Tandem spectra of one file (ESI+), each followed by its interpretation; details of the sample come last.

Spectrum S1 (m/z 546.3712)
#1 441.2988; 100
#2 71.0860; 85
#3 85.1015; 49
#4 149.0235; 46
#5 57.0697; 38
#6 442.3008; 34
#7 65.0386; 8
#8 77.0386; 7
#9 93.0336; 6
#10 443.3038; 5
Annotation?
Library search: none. No formula scored well. Low-mass fragments fit 93.0336 C6H5O+, 85.1015 C6H13+, 77.0386 C6H5+, 71.0860 C5H11+, 65.0386 C5H5+, 57.0697 C4H9+. Elutes at 891 s.

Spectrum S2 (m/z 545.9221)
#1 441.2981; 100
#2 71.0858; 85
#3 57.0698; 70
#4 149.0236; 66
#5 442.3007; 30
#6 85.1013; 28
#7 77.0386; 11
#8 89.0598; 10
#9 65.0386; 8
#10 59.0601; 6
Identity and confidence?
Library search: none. No formula scored well. Low-mass fragments fit 89.0598 C4H9O2+, 85.1013 C6H13+, 77.0386 C6H5+, 71.0858 C5H11+, 65.0386 C5H5+, 59.0601 C2H7N2+, 57.0698 C4H9+. Elutes at 891 s.

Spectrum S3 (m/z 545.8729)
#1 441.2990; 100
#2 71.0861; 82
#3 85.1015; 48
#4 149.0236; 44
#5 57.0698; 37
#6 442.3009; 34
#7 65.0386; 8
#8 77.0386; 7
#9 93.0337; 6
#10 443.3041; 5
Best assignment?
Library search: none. No formula scored well. Low-mass fragments fit 93.0337 C6H5O+, 85.1015 C6H13+, 77.0386 C6H5+, 71.0861 C5H11+, 65.0386 C5H5+, 57.0698 C4H9+. Elutes at 892 s.

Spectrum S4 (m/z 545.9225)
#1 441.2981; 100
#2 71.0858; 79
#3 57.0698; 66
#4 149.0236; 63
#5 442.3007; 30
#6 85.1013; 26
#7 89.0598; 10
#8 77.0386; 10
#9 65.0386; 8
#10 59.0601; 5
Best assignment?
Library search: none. No formula scored well. Low-mass fragments fit 89.0598 C4H9O2+, 85.1013 C6H13+, 77.0386 C6H5+, 71.0858 C5H11+, 65.0386 C5H5+, 59.0601 C2H7N2+, 57.0698 C4H9+. Elutes at 892 s.

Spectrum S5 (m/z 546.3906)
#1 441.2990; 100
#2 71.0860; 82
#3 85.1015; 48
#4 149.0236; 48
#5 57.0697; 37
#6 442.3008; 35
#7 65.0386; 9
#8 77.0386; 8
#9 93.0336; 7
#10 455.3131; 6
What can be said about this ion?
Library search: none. No formula scored well. Low-mass fragments fit 93.0336 C6H5O+, 85.1015 C6H13+, 77.0386 C6H5+, 71.0860 C5H11+, 65.0386 C5H5+, 57.0697 C4H9+. Elutes at 893 s.

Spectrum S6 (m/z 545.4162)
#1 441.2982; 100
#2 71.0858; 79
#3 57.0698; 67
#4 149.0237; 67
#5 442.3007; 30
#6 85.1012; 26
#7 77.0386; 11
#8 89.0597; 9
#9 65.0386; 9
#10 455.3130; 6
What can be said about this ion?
Tentative composition C32H58NaO5+. The call may need more than this one scan. Confidence 0.53. Elutes at 893 s.
Peak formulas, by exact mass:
- m/z 57.0698 C4H9+
- m/z 65.0386 C5H5+
- m/z 71.0858 C5H11+
- m/z 77.0386 C6H5+
- m/z 85.1012 C6H13+
- m/z 149.0237 C8H5O3+

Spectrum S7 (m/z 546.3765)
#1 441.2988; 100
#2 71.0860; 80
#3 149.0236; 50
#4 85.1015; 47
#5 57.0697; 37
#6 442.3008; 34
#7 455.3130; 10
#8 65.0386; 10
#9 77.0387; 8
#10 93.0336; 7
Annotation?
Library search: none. No formula scored well. Low-mass fragments fit 93.0336 C6H5O+, 85.1015 C6H13+, 77.0387 C6H5+, 71.0860 C5H11+, 65.0386 C5H5+, 57.0697 C4H9+. Elutes at 893 s.

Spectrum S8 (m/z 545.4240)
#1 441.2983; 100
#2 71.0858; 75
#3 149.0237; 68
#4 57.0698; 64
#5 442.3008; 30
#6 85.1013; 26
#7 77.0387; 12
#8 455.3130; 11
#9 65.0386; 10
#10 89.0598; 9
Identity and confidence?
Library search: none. No formula scored well. Low-mass fragments fit 89.0598 C4H9O2+, 85.1013 C6H13+, 77.0387 C6H5+, 71.0858 C5H11+, 65.0386 C5H5+, 57.0698 C4H9+. Elutes at 894 s.

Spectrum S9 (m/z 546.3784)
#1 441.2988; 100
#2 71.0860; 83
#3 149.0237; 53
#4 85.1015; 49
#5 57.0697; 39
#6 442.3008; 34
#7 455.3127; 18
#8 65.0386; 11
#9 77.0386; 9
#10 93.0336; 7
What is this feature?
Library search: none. No formula scored well. Low-mass fragments fit 93.0336 C6H5O+, 85.1015 C6H13+, 77.0386 C6H5+, 71.0860 C5H11+, 65.0386 C5H5+, 57.0697 C4H9+. Elutes at 894 s.

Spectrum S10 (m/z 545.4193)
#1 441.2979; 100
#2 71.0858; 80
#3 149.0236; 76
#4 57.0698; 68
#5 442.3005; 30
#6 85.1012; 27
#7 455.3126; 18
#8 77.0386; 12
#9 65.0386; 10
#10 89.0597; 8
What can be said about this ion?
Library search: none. No formula scored well. Low-mass fragments fit 89.0597 C4H9O2+, 85.1012 C6H13+, 77.0386 C6H5+, 71.0858 C5H11+, 65.0386 C5H5+, 57.0698 C4H9+. Elutes at 894 s.

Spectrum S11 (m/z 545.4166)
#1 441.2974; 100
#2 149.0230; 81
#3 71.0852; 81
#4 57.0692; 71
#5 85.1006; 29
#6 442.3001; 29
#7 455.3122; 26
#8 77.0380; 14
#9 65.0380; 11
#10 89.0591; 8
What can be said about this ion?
Tentative composition C32H58NaO5+. The call may need more than this one scan. Confidence 0.54. Elutes at 895 s.
Peak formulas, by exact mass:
- m/z 57.0692 C4H9+
- m/z 65.0380 C5H5+
- m/z 71.0852 C5H11+
- m/z 77.0380 C6H5+
- m/z 85.1006 C6H13+
- m/z 149.0230 C8H5O3+

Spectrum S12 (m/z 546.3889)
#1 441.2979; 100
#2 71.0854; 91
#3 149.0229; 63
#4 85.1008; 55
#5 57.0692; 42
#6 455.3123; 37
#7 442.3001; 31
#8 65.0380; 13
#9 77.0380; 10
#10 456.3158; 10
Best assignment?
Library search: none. No formula scored well. Low-mass fragments fit 85.1008 C6H13+, 71.0854 C5H11+. Elutes at 896 s.

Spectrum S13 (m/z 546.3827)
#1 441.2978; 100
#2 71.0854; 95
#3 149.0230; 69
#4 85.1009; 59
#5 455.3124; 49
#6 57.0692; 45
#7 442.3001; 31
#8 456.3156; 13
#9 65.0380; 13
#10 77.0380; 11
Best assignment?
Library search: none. No formula scored well. Low-mass fragments fit 149.0230 C8H5O3+, 85.1009 C6H13+, 71.0854 C5H11+. Elutes at 896 s.

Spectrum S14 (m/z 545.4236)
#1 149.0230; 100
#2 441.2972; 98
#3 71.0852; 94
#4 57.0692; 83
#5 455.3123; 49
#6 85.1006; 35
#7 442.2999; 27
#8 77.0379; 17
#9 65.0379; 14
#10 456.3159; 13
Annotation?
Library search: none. No formula scored well. Low-mass fragments fit 149.0230 C8H5O3+, 71.0852 C5H11+. Elutes at 897 s.

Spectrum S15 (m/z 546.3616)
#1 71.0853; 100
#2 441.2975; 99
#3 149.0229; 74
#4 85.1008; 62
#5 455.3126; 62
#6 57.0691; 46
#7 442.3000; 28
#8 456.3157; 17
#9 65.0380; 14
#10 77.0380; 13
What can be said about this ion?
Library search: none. No formula scored well. Low-mass fragments fit 85.1008 C6H13+, 71.0853 C5H11+. Elutes at 897 s.

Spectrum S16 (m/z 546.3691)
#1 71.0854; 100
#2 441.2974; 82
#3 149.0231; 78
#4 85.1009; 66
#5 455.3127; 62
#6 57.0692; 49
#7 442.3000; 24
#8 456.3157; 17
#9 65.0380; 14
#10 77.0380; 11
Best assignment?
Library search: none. No formula scored well. Low-mass fragments fit 149.0231 C8H5O3+, 85.1009 C6H13+, 71.0854 C5H11+. Elutes at 898 s.

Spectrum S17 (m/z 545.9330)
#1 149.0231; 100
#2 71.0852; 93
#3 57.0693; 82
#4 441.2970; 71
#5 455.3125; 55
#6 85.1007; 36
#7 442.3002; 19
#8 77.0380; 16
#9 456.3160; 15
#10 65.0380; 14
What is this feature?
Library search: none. No formula scored well. Low-mass fragments fit 149.0231 C8H5O3+, 71.0852 C5H11+. Elutes at 898 s.

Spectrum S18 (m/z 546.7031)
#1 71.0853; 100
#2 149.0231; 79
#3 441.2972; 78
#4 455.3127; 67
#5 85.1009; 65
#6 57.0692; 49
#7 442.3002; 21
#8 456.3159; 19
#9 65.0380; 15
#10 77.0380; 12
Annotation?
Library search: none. No formula scored well. Low-mass fragments fit 149.0231 C8H5O3+, 85.1009 C6H13+, 71.0853 C5H11+. Elutes at 899 s.

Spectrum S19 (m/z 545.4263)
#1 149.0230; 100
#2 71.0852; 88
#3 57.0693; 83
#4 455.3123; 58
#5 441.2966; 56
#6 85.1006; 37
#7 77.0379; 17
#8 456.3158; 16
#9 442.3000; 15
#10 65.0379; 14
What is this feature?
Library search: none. No formula scored well. Low-mass fragments fit 149.0230 C8H5O3+, 71.0852 C5H11+. Elutes at 900 s.

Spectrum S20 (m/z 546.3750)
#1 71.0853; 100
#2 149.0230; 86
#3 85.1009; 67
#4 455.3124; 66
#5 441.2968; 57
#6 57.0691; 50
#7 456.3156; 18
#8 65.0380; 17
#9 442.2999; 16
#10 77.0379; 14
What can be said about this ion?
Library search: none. No formula scored well. Losses from the precursor: C3H9NO2 to 455.3124. Low-mass fragments fit 149.0230 C8H5O3+, 85.1009 C6H13+, 71.0853 C5H11+. Elutes at 900 s.

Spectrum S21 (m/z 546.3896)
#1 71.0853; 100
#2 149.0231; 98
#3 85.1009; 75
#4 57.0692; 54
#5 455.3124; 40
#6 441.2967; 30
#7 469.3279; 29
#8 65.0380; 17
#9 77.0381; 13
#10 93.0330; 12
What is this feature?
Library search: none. No formula scored well. Low-mass fragments fit 149.0231 C8H5O3+, 85.1009 C6H13+, 71.0853 C5H11+. Elutes at 903 s.

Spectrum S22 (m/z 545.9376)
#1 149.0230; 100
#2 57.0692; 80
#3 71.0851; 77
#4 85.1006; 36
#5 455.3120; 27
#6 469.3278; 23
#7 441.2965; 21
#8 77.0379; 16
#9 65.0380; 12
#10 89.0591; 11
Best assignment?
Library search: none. No formula scored well. Low-mass fragments fit 149.0230 C8H5O3+, 71.0851 C5H11+. Elutes at 903 s.

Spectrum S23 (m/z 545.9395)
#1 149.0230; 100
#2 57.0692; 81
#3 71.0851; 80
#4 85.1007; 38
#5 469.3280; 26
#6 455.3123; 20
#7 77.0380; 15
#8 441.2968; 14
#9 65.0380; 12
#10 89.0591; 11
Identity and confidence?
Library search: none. No formula scored well. Low-mass fragments fit 149.0230 C8H5O3+, 71.0851 C5H11+. Elutes at 904 s.

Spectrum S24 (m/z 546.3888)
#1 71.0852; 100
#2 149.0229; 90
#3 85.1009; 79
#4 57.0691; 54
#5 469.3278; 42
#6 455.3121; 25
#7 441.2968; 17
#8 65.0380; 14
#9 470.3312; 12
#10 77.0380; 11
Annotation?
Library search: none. No formula scored well. Low-mass fragments fit 85.1009 C6H13+, 71.0852 C5H11+. Elutes at 904 s.

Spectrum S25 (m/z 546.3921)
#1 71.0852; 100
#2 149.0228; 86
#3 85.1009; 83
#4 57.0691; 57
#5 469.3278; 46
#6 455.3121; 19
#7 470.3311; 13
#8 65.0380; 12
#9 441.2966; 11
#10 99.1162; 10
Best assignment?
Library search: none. No formula scored well. Low-mass fragments fit 85.1009 C6H13+, 71.0852 C5H11+. Elutes at 905 s.

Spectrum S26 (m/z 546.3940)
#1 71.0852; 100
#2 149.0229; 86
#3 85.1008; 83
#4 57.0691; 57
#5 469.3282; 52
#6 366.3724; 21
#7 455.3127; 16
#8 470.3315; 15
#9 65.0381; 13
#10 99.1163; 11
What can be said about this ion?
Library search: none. No formula scored well. Low-mass fragments fit 85.1008 C6H13+, 71.0852 C5H11+. Elutes at 906 s.

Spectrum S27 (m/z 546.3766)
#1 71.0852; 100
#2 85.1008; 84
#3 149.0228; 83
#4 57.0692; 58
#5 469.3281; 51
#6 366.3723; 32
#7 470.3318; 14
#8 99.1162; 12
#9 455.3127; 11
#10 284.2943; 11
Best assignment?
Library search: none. No formula scored well. Low-mass fragments fit 85.1008 C6H13+, 71.0852 C5H11+. Elutes at 907 s.

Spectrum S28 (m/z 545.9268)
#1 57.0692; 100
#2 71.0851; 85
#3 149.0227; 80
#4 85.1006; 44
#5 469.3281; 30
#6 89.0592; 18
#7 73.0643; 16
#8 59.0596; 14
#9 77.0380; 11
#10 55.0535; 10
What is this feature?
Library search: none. No formula scored well. Elutes at 908 s.

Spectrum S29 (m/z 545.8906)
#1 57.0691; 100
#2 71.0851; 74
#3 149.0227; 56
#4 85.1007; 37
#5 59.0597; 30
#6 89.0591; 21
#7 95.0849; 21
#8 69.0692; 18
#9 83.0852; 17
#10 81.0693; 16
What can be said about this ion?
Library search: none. No formula scored well. Low-mass fragments fit 83.0852 C6H11+. Elutes at 911 s.

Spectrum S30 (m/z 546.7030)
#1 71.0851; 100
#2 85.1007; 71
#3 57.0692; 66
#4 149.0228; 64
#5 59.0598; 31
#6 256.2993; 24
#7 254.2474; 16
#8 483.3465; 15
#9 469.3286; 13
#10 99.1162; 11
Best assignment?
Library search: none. No formula scored well. Low-mass fragments fit 71.0851 C5H11+. Elutes at 912 s.

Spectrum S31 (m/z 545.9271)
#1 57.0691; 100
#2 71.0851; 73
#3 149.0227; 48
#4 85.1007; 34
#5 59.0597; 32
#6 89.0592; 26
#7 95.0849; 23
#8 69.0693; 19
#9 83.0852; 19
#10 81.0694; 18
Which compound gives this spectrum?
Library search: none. No formula scored well. Low-mass fragments fit 83.0852 C6H11+, 71.0851 C5H11+. Elutes at 912 s.

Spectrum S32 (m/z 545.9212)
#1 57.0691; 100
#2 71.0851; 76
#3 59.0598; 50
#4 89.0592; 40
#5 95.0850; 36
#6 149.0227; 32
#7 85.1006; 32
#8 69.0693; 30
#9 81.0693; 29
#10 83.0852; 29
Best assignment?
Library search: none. No formula scored well. Low-mass fragments fit 83.0852 C6H11+, 71.0851 C5H11+. Elutes at 915 s.

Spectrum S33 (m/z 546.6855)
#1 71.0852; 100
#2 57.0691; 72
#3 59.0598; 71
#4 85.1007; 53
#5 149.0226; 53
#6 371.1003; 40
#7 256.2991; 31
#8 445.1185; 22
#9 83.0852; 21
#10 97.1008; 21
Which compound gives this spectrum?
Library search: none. No formula scored well. Low-mass fragments fit 97.1008 C7H13+, 83.0852 C6H11+, 71.0852 C5H11+. Elutes at 916 s.

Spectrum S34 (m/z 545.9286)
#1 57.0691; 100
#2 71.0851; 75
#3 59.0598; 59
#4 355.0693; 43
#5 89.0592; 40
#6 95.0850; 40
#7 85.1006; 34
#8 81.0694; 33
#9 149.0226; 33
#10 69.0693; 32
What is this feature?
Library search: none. No formula scored well. Low-mass fragments fit 71.0851 C5H11+. Elutes at 916 s.

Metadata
Source given for the study: Water
Method: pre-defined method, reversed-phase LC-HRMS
Material: drinking water passive sampler extract
Tags: Network
Repository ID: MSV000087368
